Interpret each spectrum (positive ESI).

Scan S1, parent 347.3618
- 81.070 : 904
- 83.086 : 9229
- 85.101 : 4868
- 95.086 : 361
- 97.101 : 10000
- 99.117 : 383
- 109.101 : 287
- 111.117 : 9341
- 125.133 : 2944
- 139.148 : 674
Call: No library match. No formula scored well. Fragments with one fitting formula: 139.148 C10H19+, 125.133 C9H17+, 111.117 C8H15+, 97.101 C7H13+, 85.101 C6H13+, 83.086 C6H11+, 81.070 C6H9+. Eluted at 645 s.

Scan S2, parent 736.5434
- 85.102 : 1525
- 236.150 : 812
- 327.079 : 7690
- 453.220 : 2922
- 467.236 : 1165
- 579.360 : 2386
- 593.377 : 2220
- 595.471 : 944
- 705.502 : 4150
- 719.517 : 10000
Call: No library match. No formula scored well. Losses from the precursor: NH3 to 719.517, CH5N to 705.502. Fragments with one fitting formula: 85.102 C6H13+. Eluted at 680 s.

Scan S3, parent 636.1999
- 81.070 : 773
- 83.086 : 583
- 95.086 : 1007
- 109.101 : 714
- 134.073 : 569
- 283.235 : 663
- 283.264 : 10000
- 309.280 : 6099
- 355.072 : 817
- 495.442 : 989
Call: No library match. No formula scored well. Fragments with one fitting formula: 109.101 C8H13+, 95.086 C7H11+, 83.086 C6H11+, 81.070 C6H9+. Eluted at 729 s.

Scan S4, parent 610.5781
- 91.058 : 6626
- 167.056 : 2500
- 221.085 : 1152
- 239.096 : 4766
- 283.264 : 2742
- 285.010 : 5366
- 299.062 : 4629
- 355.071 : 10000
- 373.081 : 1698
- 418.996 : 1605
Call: Likely siloxane background ion. Eluted at 736 s.

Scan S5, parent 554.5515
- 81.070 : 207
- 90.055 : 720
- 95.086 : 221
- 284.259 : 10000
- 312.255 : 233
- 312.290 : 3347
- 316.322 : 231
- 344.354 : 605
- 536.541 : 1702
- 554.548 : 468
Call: A weak lead: Cer 35:0;O2, C35H71NO3, [M+H]+. Eluted at 780 s.
Peaks:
  m/z 554.548 precursor
  m/z 536.541 C35H70NO2+ loss of H2O
  m/z 312.290 C19H38NO2+
  m/z 284.259 C17H34NO2+
  m/z 90.055 C3H8NO2+

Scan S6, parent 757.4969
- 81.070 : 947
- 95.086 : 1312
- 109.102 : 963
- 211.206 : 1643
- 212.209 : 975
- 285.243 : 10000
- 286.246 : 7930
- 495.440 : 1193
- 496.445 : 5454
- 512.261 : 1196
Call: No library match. No formula scored well. Fragments with one fitting formula: 109.102 C8H13+, 95.086 C7H11+, 81.070 C6H9+. Eluted at 785 s.

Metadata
MS platform: Q Exactive
Run type: blank
Title: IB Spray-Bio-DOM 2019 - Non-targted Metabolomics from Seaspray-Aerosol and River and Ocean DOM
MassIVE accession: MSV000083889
